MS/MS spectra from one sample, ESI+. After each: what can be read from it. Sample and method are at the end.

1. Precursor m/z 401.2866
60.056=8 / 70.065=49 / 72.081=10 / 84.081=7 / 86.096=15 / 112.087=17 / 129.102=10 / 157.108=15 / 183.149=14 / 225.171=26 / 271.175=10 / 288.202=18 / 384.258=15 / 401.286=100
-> Tentatively Arg-Ile-Ile, CCC(C)C(NC(=O)C(NC(=O)C(N)CCCN=C(N)N)C(C)CC)C(=O)O or a related isomer (C18H36N6O4, [M+H]+). Likely class: Polypeptides. Estimated probability 0.52. Retention time: 2.0 min.
Possible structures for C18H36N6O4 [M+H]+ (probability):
Arg-Ile-Ile, CCC(C)C(NC(=O)C(NC(=O)C(N)CCCN=C(N)N)C(C)CC)C(=O)O, p=0.10
Arg-Leu-Leu, CC(C)CC(NC(=O)C(CC(C)C)NC(=O)C(N)CCCN=C(N)N)C(=O)O, p=0.05
Arg-Leu-Ile, CCC(C)C(NC(=O)C(CC(C)C)NC(=O)C(N)CCCN=C(N)N)C(=O)O, p=0.04
not listed, p=0.81

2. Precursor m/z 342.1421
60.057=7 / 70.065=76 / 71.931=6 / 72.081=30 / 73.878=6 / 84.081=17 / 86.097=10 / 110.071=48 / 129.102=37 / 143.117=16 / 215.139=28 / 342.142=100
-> C13H25KN3O5+; most likely C13H25N3O5 as [M+K]+. No structure assigned. This ion alone may not settle the call. Estimated probability 0.77. Retention time: 0.6 min.

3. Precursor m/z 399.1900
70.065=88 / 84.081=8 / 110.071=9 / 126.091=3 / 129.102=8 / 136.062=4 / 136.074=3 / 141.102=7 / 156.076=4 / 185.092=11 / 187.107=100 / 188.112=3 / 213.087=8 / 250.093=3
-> By mass alone: 141.102 C7H13N2O+, 129.102 C6H13N2O+, 110.071 C5H8N3+, 84.081 C5H10N+, 70.065 C4H8N+. No confident formula. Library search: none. Retention time: 0.4 min.

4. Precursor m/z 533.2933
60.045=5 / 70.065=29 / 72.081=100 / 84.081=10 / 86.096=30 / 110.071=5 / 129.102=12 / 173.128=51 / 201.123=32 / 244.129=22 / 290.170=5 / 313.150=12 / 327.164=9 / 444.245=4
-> Tentative composition C22H41N6O9+. Estimated probability 0.56. Retention time: 2.4 min.

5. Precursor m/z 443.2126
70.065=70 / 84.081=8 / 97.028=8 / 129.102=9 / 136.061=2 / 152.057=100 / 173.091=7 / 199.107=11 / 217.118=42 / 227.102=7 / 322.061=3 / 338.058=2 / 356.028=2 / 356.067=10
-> By mass alone: 173.091 C7H13N2O3+, 129.102 C6H13N2O+, 97.028 C5H5O2+, 84.081 C5H10N+, 70.065 C4H8N+. No confident formula. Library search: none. Retention time: 0.5 min.

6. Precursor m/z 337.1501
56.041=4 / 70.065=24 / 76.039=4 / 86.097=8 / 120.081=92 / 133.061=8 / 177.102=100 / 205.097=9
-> Tentatively NCC(=O)NC(Cc1ccccc1)C(=O)NCC(=O)NCC(=O)O or a related isomer (C15H20N4O5, [M+H]+). Estimated probability 0.67. Retention time: 0.7 min.
Possible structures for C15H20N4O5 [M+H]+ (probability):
NCC(=O)NC(Cc1ccccc1)C(=O)NCC(=O)NCC(=O)O, p=0.67
not listed, p=0.33

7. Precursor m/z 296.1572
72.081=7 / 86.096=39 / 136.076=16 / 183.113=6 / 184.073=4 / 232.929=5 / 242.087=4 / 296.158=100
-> By mass alone: 86.096 C5H12N+, 72.081 C4H10N+. Ranked ion formulas (unconfirmed): C12H23N3NaO4+, score 0.10. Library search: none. Retention time: 2.0 min.

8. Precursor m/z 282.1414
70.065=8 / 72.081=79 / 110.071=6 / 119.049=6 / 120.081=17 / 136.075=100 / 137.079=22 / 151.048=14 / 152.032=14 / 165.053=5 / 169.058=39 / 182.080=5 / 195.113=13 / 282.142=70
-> C11H21N3NaO4+; most likely C11H21N3O4 as [M+Na]+. No structure assigned. Likely class: Carboxylic acids and derivatives. This ion alone may not settle the call. Estimated probability 0.89. Retention time: 0.6 min.

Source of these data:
Source: Mus musculus
MS platform: Q Exactive
Preparation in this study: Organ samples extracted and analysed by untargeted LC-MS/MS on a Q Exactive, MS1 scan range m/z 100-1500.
This injection: sex: female
Dataset: ABX 3D Mouse Plates 22-28
